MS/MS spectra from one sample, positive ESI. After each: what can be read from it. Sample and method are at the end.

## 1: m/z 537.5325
184.8893; 5
281.2972; 29
282.2788; 100 "C18H36NO+"
283.2820; 19
299.3047; 37 "C18H39N2O+"
300.3103; 6
371.1736; 4
535.3320; 7
537.5356; 5 "C34H69N2O2+ precursor"
What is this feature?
C34H69N2O2+; most likely C34H68N2O2 as [M+H]+. No structure assigned. A better scan would help confirm this. RT 12.7 min.
Possible structures for C34H68N2O2 [M+H]+ (probability): 0.21 N-[2-(hexadecanoylamino)ethyl]hexadecanamide, CCCCCCCCCCCCCCCC(=O)NCCNC(=O)CCCCCCCCCCCCCCC | 0.03 2-hexyl-N-[2-(2-hexyldecanoylamino)ethyl]decanamide, CCCCCCCCC(CCCCCC)C(=O)NCCNC(=O)C(CCCCCC)CCCCCCCC | 0.76 none of these

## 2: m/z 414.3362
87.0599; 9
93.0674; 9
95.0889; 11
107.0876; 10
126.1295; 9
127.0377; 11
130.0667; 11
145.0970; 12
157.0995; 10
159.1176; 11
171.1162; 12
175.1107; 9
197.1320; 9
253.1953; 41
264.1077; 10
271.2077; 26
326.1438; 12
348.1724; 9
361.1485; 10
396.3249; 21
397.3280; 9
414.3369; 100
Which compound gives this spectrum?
Tentatively Solasodine, CC1CCC2(NC1)OC1CC3C4CC=C5CC(O)CCC5(C)C4CCC3(C)C1C2C or a related isomer (C27H43NO2, [M+H]+). RT 5.7 min.

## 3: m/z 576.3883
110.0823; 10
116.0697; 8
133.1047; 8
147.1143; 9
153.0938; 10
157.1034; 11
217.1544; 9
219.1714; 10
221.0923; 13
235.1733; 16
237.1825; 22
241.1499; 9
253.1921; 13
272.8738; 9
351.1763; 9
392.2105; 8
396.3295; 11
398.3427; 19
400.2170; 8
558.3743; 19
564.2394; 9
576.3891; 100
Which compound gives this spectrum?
The ion is C33H54NO7+. A better scan would help confirm this. RT 5.8 min.

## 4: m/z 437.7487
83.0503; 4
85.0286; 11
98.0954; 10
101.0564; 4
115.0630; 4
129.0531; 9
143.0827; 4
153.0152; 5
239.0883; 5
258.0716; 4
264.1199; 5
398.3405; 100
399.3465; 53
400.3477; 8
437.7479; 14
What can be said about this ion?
Low-mass fragments fit 98.0954 C6H12N+, 85.0286 C4H5O2+. RT 5.9 min.

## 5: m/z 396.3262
152.1425; 1 "C10H18N+"
164.1438; 1 "C11H18N+"
166.1600; 1 "C11H20N+"
396.3261; 100 "C27H42NO+ precursor"
Which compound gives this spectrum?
The ion is C27H42NO+. RT 5.8 min.
Possible structures (probability): 0.30 Rubijervine, CC1CCC2C(C)C3C(CC4C5CC=C6CC(O)CCC6(C)C5CC(O)C43C)N2C1 as [M+H-H2O]+ | 0.26 CC1=C2CCC(C)CN2C2CC3C4CC=C5CC(O)CCC5(C)C4CCC3(C)C12 as [M+H]+ | 0.05 CC1CCC2C(C)C3CCC4=C5CCC6CC(=O)CCC6(C)C5CC4C3CN2C1 as [M+H]+ (in silico) | 0.39 none of these

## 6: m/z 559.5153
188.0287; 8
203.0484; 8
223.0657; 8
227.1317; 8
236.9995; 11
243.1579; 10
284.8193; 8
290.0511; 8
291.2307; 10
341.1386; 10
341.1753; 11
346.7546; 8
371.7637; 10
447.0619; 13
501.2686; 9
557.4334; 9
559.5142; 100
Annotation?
Best ion formula, uncertain: C34H68N2NaO2+. This ion alone may not settle the call. RT 12.7 min.

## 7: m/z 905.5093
109.0987; 12
121.1000; 24 "C9H13+"
127.0391; 19 "C6H7O3+"
131.0846; 12 "C10H11+"
143.1446; 12
145.0507; 33
145.1074; 18
159.1232; 17
163.0600; 35 "C6H11O5+"
201.1651; 13 "C15H21+"
255.2110; 20 "C19H27+"
256.2159; 25
257.2232; 17
271.0622; 15
365.3223; 14 "C27H41+"
383.3331; 100 "C27H43O+"
384.3342; 44
385.3375; 12
401.3403; 36 "C27H45O2+"
402.3402; 18
545.3823; 24 "C33H53O6+"
901.4988; 13
Best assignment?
Best ion formula, uncertain: C45H77O18+. A better scan would help confirm this. RT 6.0 min.
Possible structures for C45H76O18 [M+H]+ (probability): 0.13 CC(C)C(CCC(C)C1C(O)CC2C3CC=C4CC(OC5OC(COC6OC(CO)C(O)C(O)C6O)C(O)C(O)C5O)CCC4(C)C3CCC21C)OC1OC(CO)C(O)C(O)C1O | 0.05 CC(CCC1OC2CC3C4CCC5CC(OC6OC(CO)C(O)C(O)C6OC6OC(CO)C(O)C(O)C6O)CCC5(C)C4CCC3(C)C2C1C)COC1C(CO)OC(O)C(O)C1O | 0.04 C=CCCC(C)(OC1OC(CO)C(O)C(O)C1O)C1CCC2(C)C3CCC4C(C)(C)C(OC5OC(CO)C(O)C(O)C5OC5OC(CO)C(O)C(O)C5O)CCC4(C)C3CC(O)C12 | 0.78 none of these

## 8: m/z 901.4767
97.0270; 12
127.0387; 19 "C6H7O3+"
145.0485; 17 "C6H9O4+"
147.0450; 20 "C9H7O2+"
157.0977; 13
253.1945; 100 "C19H25+"
254.2021; 14 "C19H26+•"
271.2047; 36 "C19H27O+"
287.0565; 18 "C15H11O6+"
293.1008; 18 "C15H17O6+"
383.3263; 16
397.3114; 21 "C27H41O2+"
398.3085; 16
415.3235; 16 "C27H43O3+"
433.2579; 17 "C25H37O6+"
577.3724; 34 "C33H53O8+"
595.3118; 14 "C31H47O11+"
739.4260; 35 "C39H63O13+ (loss of C6H10O5)"
855.4745; 12 "C44H71O16+ (loss of CH2O2)"
898.5140; 20
899.5234; 13
901.4854; 31 "C45H73O18+ precursor"
Which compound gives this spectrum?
Tentatively CC(CCC1(O)OC2CC3C4CC=C5CC(OC6OC(CO)C(OC7OC(CO)C(O)C(O)C7O)C(O)C6O)CCC5(C)C4CCC3(C)C2C1C)COC1OC(CO)C(O)C(O)C1O or a related isomer (C45H74O19, [M+H-H2O]+). Likely class: Steroids and steroid derivatives. RT 5.7 min.
Possible structures for C45H74O19 [M+H-H2O]+ (probability): 0.04 CC(CCC1(O)OC2CC3C4CC=C5CC(OC6OC(CO)C(O)C(O)C6OC6OC(CO)C(O)C(O)C6O)CCC5(C)C4CCC3(C)C2C1C)COC1OC(CO)C(O)C(O)C1O | 0.04 Melongoside O, CC(CCC1(O)OC2CC3C4CC=C5CC(OC6OC(CO)C(O)C(OC7OC(CO)C(O)C(O)C7O)C6O)CCC5(C)C4CCC3(C)C2C1C)COC1OC(CO)C(O)C(O)C1O | 0.04 CC(CCC1(O)OC2CC3C4CC=C5CC(OC6OC(CO)C(OC7OC(CO)C(O)C(O)C7O)C(O)C6O)CCC5(C)C4CCC3(C)C2C1C)COC1OC(CO)C(O)C(O)C1O | 0.88 none of these

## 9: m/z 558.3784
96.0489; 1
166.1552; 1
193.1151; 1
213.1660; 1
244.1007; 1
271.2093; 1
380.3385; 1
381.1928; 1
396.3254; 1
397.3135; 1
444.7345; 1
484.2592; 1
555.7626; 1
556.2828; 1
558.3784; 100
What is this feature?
Best ion formula, uncertain: C33H52NO6+. A better scan would help confirm this. RT 5.8 min.

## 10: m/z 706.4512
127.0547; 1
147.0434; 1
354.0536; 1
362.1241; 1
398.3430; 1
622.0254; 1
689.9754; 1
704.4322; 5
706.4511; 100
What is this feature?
Formula candidates: C39H64NO10+, score 0.16. Low-mass fragments fit 127.0547 C10H7+. RT 5.9 min.

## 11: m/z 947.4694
85.0265; 35
97.0276; 14 "C5H5O2+"
123.1260; 19
127.0367; 30
128.0404; 17
137.0749; 13
145.0505; 100 "C6H9O4+"
163.0597; 87 "C6H11O5+"
163.0919; 19
167.1500; 20
171.1384; 17 "C10H19O2+"
193.1608; 15
245.2291; 31
263.2346; 52
281.2475; 65 "C18H33O2+"
289.0945; 20
325.1117; 96 "C12H21O10+"
325.1616; 19
326.1173; 13
327.1152; 17
339.2535; 14 "C20H35O4+"
707.5292; 13
What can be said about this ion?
Best ion formula, uncertain: C42H75O23+. RT 6.5 min.
Possible structures for C42H74O23 [M+H]+ (probability): 0.13 CC(CCCCCCC=CCCCCCCCC(=O)OC1OC(CO)C(O)C(O)C1OC1OC(CO)C(O)C(O)C1O)OC1OC(CO)C(O)C(O)C1OC1OC(CO)C(O)C(O)C1O | 0.87 none of these

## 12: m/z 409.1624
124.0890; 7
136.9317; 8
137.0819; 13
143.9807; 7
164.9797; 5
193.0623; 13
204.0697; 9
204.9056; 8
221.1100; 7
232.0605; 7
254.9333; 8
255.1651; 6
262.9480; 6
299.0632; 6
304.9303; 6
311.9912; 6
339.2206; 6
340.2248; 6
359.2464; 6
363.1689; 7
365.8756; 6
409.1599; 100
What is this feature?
The ion is C22H26NaO6+. This ion alone may not settle the call. RT 7.4 min.

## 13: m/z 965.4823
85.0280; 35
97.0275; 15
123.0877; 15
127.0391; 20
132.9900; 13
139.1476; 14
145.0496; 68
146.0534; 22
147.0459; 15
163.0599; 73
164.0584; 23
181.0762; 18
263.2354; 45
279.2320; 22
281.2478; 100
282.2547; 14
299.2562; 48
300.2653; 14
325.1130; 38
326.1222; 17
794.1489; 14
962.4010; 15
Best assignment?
Low-mass fragments fit 139.1476 C10H19+, 85.0280 C4H5O2+. RT 6.4 min.

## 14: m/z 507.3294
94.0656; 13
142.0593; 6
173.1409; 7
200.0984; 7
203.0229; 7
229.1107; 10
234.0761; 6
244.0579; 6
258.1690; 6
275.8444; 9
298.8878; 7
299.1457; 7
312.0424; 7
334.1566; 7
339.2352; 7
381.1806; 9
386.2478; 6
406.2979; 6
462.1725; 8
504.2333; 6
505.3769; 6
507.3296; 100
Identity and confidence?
Best ion formula, uncertain: C27H48NaO7+. This ion alone may not settle the call. RT 9.5 min.

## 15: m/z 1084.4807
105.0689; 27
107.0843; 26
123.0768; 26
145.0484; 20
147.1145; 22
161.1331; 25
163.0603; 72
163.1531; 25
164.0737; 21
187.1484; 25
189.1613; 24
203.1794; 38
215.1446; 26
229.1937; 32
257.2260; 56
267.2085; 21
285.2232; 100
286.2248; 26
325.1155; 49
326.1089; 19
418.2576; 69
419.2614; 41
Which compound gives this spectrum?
Low-mass fragments fit 161.1331 C12H17+. RT 6.2 min.

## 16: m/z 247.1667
94.0617; 6
96.9394; 7
107.0582; 15
121.0709; 7
124.0865; 100 "C6H10N3+ (loss of C6H9N3)"
124.8943; 7
125.0979; 9
131.0617; 6
148.0869; 28 "C8H10N3+ (loss of C4H9N3)"
149.0807; 7
149.0981; 9
163.0994; 14
165.1206; 8
167.9865; 9
176.1232; 6
178.0893; 7
189.1154; 7
199.0872; 6
204.1180; 6
205.1277; 6
205.1533; 7
230.1351; 10
Annotation?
The ion is C12H19N6+. A better scan would help confirm this. RT 11.8 min.

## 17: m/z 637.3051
83.0465; 14
144.0669; 5
147.1164; 8 "C11H15+"
162.9125; 5
184.8874; 5
217.8873; 5
239.0480; 6
295.1084; 6
337.0258; 32
338.0286; 12
339.0212; 6
355.0317; 9
393.0835; 34 "C15H23O8P2+"
394.0909; 8
469.1207; 16 "C21H27O8P2+ (loss of C12H24)"
470.1220; 6
525.1770; 42 "C25H35O8P2+ (loss of C8H16)"
526.1833; 14
581.1478; 7
581.2408; 100 "C29H43O8P2+ (loss of C4H8)"
582.2416; 34
637.3032; 37 "C33H51O8P2+ precursor"
Identity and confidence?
Best ion formula, uncertain: C33H51O8P2+. RT 11.0 min.
Possible structures for C33H50O8P2 [M+H]+ (probability): 0.47 CC(C)(C)c1ccc(OP2(=O)OCC3(CO2)COP(=O)(Oc2ccc(C(C)(C)C)cc2C(C)(C)C)OC3)c(C(C)(C)C)c1 | 0.53 none of these

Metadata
Sample origin: Solanum tuberosum
MS platform: maXis Impact
Run details: treatment: Chips; strain: Mountain Rose; material: potato tuber; method: C18 reversed-phase, positive polarity, maXis Impact; flesh color: Red
Dataset: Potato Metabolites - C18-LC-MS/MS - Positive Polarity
